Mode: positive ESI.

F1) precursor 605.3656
strong (>30%): 105.0336 [C7H5O+] 413.1956 605.3635 [C32H54NaO9+ (precursor)]
medium (5-30%): 67.0547 [C5H7+] 69.0702 [C5H9+] 81.0701 [C6H9+] 95.0857 [C7H11+] 109.1011 [C8H13+] 123.0803 [C8H11O+] 123.1168 [C9H15+] 135.1168 195.0285 [C9H7O5+] 217.0865 [C13H13O3+] 223.0938 [C10H16NaO4+] 255.0650 [C15H11O4+] 295.1515 [C14H24NaO5+] 321.1675 [C16H26NaO5+] 381.1861 395.1842 405.2610 [C22H38NaO5+] 435.2357 [C22H36NaO7+] 447.2686 537.3480 545.3475 [C32H49O7+ (loss of H5NaO2)] 549.3168
weak (<5%): 121.1013 219.1015 [C13H15O3+] 309.1104
Identity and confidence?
Likely formula C32H54O9 ([M+Na]+, ion C32H54NaO9+). This ion alone may not settle the call. (p = 0.79). Observed at 8.3 min.

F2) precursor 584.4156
strong (>30%): 95.0856 [C7H11+] 141.0909 [C8H13O2+]
medium (5-30%): 81.0701 [C6H9+] 123.0802 [C8H11O+] 227.1993 438.2390
weak (<5%): 55.0547 69.0703 [C5H9+] 71.0584 204.1016 [C12H14NO2+] 209.1901 [C14H25O+] 229.9652 230.8766 239.7335
Annotation?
Ion formula probably C32H58NO8+. (p = 0.88). Observed at 8.9 min.
Ranked candidates for C32H54O8 [M+NH4]+: 0.12 C=C1CC(CC)CC(CC(=O)OCC(CO)(COC(=O)CCCCCCC)COC(=O)CCCCCCC=O)C1 | 0.04 amphidinolide B6, C=C1C=C(C)C(C)CC(O)CC(=O)C(O)C(O)C(C)CC(C)OC(=O)C(C)C(O)CCCCC2OC2CC(C)C1 | 0.84 not listed

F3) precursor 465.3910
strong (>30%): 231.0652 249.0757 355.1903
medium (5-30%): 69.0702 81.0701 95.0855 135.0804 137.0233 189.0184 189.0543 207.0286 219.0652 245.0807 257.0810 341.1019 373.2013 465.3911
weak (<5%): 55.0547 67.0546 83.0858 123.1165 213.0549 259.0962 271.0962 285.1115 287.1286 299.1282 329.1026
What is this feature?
Small ions: 135.0804 C9H11O+, 95.0855 C7H11+, 81.0701 C6H9+, 69.0702 C5H9+. No formula scored well. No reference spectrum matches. Observed at 8.0 min.

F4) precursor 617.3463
strong (>30%): 69.0338 [C4H5O+] 81.0700 [C6H9+] 95.0855 [C7H11+] 123.1166 [C9H15+] 137.0234 [C7H5O3+] 151.1117 [C10H15O+]
medium (5-30%): 57.0703 [C4H9+] 67.0548 [C5H7+] 69.0702 [C5H9+] 93.0696 [C7H9+] 107.0857 [C8H11+] 109.0647 [C7H9O+] 109.1014 [C8H13+] 133.1011 [C10H13+] 137.1322 [C10H17+] 169.0125 [C7H5O5+] 195.0287 [C9H7O5+] 233.0809 [C13H13O4+] 249.0754 [C13H13O5+] 251.0915 [C13H15O5+] 287.0553 [C15H11O6+] 301.0340 [C15H9O7+] 343.1168 [C19H19O6+] 411.1795 [C24H27O6+] 425.1577
weak (<5%): 95.0489 [C6H7O+] 123.0803 [C8H11O+] 301.1418
Identity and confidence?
Ion formula probably C38H49O7+. Likely class: Prenol lipids. (p = 0.76). Observed at 8.0 min.

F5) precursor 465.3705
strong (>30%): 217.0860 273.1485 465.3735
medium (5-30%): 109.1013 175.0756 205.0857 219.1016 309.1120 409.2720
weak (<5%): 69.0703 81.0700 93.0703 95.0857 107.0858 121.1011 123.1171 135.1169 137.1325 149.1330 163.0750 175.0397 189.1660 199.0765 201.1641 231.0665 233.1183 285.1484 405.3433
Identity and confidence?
Small ions: 109.1013 C8H13+, 69.0703 C5H9+. No formula scored well. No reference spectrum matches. Observed at 8.7 min.

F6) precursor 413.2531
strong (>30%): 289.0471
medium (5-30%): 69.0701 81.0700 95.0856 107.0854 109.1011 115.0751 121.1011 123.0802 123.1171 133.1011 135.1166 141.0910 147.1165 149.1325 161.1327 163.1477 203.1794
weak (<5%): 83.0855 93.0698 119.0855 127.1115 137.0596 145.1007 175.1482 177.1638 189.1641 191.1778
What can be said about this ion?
Small ions: 163.1477 C12H19+, 161.1327 C12H17+, 149.1325 C11H17+, 147.1165 C11H15+, 141.0910 C8H13O2+, 133.1011 C10H13+, 123.1171 C9H15+, 123.0802 C8H11O+, 115.0751 C6H11O2+, 109.1011 C8H13+, 107.0854 C8H11+, 95.0856 C7H11+, 81.0700 C6H9+, 69.0701 C5H9+. No formula scored well. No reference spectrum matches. Observed at 8.0 min.

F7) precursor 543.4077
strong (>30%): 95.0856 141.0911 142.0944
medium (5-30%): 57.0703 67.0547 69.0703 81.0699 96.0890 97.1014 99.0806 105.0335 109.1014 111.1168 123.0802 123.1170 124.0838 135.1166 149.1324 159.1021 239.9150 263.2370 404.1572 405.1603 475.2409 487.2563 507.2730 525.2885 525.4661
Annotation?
Small ions: 149.1324 C11H17+, 141.0911 C8H13O2+, 123.1170 C9H15+, 123.0802 C8H11O+, 111.1168 C8H15+, 109.1014 C8H13+, 99.0806 C6H11O+, 97.1014 C7H13+, 95.0856 C7H11+, 81.0699 C6H9+, 69.0703 C5H9+, 67.0547 C5H7+, 57.0703 C4H9+. No formula scored well. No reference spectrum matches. Observed at 8.6 min.

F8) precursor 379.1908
strong (>30%): 105.0335 [C7H5O+] 195.0287 255.0650 [C15H11O4+]
medium (5-30%): 177.0178 [C9H5O4+] 219.1019 [C13H15O3+] 379.1909 [C24H27O4+ (precursor)]
weak (<5%): 57.0704 69.0703 95.0856 105.9836 161.0961 196.9517 201.1521 257.0811 297.1144 311.1276 323.1279
Which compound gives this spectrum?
Likely formula C24H26O4 ([M+H]+, ion C24H27O4+). (p = 0.76). Observed at 9.0 min.

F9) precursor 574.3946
strong (>30%): 95.0855 [C7H11+] 115.0754 [C6H11O2+] 123.0805 [C8H11O+] 141.0909 [C8H13O2+]
medium (5-30%): 69.0702 [C5H9+] 72.0810 81.0701 [C6H9+] 97.0648 [C6H9O+] 99.0805 [C6H11O+] 159.1018 [C8H15O3+] 255.1587 [C14H23O4+] 395.2427 413.2539 [C22H37O7+]
weak (<5%): 67.0546 69.0337 73.0650 81.0340 93.0699 102.1187 113.0961 273.1700 290.1488 311.2206 312.2226
Best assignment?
Likely formula C30H52O9 ([M+NH4]+, ion C30H56NO9+). This scan alone may not settle the call. (p = 0.81). Observed at 7.9 min.

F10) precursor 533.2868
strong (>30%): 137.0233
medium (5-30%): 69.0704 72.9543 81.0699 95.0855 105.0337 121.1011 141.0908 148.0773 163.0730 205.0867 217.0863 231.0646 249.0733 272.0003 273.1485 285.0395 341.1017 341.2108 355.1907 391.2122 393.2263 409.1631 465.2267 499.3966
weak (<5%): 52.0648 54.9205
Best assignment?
Small ions: 141.0908 C8H13O2+, 95.0855 C7H11+, 81.0699 C6H9+, 69.0704 C5H9+. Candidate ion formulas, none certain: C31H42NaO6+, score 0.12. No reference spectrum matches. Observed at 8.0 min.

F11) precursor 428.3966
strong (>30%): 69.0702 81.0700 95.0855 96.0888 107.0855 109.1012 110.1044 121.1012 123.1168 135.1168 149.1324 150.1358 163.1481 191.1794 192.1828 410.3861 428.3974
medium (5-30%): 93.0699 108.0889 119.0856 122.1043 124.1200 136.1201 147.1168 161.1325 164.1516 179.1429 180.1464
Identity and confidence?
Neutral losses: H2O to 410.3861. Small ions: 163.1481 C12H19+, 161.1325 C12H17+, 149.1324 C11H17+, 147.1168 C11H15+, 123.1168 C9H15+, 119.0856 C9H11+, 109.1012 C8H13+, 107.0855 C8H11+, 95.0855 C7H11+, 93.0699 C7H9+, 81.0700 C6H9+, 69.0702 C5H9+. No formula scored well. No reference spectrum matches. Observed at 8.5 min.

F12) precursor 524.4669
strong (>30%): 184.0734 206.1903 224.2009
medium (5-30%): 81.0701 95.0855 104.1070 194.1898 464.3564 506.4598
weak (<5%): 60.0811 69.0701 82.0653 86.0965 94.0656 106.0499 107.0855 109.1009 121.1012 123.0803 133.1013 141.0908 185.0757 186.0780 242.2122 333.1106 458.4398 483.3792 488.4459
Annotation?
Small ions: 104.1070 C5H14NO+, 95.0855 C7H11+, 81.0701 C6H9+. No formula scored well. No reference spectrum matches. Observed at 8.2 min.

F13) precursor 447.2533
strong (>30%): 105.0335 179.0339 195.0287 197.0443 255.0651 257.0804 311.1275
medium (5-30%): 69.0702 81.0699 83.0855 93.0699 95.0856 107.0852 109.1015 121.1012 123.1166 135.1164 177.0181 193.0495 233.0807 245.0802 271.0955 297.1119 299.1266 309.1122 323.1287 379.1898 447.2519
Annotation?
Small ions: 123.1166 C9H15+, 109.1015 C8H13+, 107.0852 C8H11+, 95.0856 C7H11+, 93.0699 C7H9+, 83.0855 C6H11+, 81.0699 C6H9+, 69.0702 C5H9+. No formula scored well. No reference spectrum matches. Observed at 9.0 min.

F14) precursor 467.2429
strong (>30%): 195.0287 [C9H7O5+] 411.1799 [C24H27O6+ (loss of C4H8)]
medium (5-30%): 69.0702 [C5H9+] 81.0701 [C6H9+] 83.0856 [C6H11+] 95.0855 [C7H11+] 123.1165 [C9H15+] 177.0183 [C9H5O4+] 207.1014 [C12H15O3+] 219.1012 [C13H15O3+] 231.0648 [C13H11O4+] 233.0803 [C13H13O4+] 245.0794 249.0751 [C13H13O5+] 251.0905 [C13H15O5+] 263.0912 [C14H15O5+] 287.0547 [C15H11O6+] 301.1434 [C18H21O4+] 319.1537 [C18H23O5+] 343.1179 [C19H19O6+] 357.2052 [C22H29O4+] 411.2903 467.2409 [C28H35O6+ (precursor)]
weak (<5%): 109.1011 [C8H13+] 137.1315 [C10H17+] 203.0337 [C11H7O4+] 209.0445 [C10H9O5+] 275.1650 [C17H23O3+]
Which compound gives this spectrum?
Ion formula probably C28H35O6+. (p = 0.80). Observed at 8.8 min.

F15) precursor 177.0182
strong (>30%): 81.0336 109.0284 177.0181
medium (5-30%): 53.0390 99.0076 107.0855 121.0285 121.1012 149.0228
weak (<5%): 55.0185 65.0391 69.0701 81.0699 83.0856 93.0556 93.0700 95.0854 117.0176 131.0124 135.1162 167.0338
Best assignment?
Composition C9H5O4+; not identified further. Observed at 9.1 min.

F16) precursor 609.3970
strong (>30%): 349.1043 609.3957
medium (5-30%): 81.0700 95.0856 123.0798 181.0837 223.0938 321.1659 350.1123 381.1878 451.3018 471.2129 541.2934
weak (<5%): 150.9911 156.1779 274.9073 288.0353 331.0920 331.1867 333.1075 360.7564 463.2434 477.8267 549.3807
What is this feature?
Small ions: 95.0856 C7H11+, 81.0700 C6H9+. No formula scored well. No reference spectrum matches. Observed at 8.8 min.

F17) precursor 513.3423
strong (>30%): 95.0855 [C7H11+] 123.0803 [C8H11O+] 141.0908 [C8H13O2+]
medium (5-30%): 81.0701 [C6H9+] 109.1011 [C8H13+] 303.1901 333.1076 375.1194 445.1981
weak (<5%): 55.0546 55.9607 67.0546 71.0494 93.0695 99.0802 [C6H11O+] 105.0334 [C7H5O+] 113.0601 121.1011 135.1167 159.1013 [C8H15O3+] 177.1632 304.7032
What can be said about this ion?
Ion formula probably C28H49O8+. (p = 0.78). Observed at 8.3 min.

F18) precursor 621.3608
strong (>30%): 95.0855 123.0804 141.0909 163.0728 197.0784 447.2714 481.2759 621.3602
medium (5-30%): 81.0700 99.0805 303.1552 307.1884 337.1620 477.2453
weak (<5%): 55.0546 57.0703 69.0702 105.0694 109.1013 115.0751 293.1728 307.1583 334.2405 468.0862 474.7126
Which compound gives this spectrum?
Small ions: 141.0909 C8H13O2+, 123.0804 C8H11O+, 99.0805 C6H11O+, 95.0855 C7H11+, 81.0700 C6H9+. Candidate ion formulas, none certain: C32H54NaO10+, score 0.21. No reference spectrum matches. Observed at 8.1 min.

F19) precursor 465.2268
strong (>30%): 231.0651 [C13H11O4+] 249.0757 [C13H13O5+] 355.1902 [C22H27O4+] 465.2267 [C28H33O6+ (precursor)]
medium (5-30%): 69.0702 [C5H9+] 81.0700 [C6H9+] 95.0855 [C7H11+] 135.0803 [C9H11O+] 137.0233 [C7H5O3+] 189.0181 189.0544 [C11H9O3+] 207.0287 [C10H7O5+] 219.0652 [C12H11O4+] 245.0806 [C14H13O4+] 257.0808 [C15H13O4+] 341.1019 [C19H17O6+] 373.2008 [C22H29O5+ (loss of C6H4O)]
weak (<5%): 83.0855 109.1009 111.1167 123.1170 137.1325 213.0547 259.0962 271.0945 285.1119 287.1272 299.1277
Annotation?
Likely formula C28H32O6 ([M+H]+, ion C28H33O6+). (p = 0.72). Observed at 8.0 min.

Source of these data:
Source given for the study: environmental samples
Instrument: Q Exactive
Study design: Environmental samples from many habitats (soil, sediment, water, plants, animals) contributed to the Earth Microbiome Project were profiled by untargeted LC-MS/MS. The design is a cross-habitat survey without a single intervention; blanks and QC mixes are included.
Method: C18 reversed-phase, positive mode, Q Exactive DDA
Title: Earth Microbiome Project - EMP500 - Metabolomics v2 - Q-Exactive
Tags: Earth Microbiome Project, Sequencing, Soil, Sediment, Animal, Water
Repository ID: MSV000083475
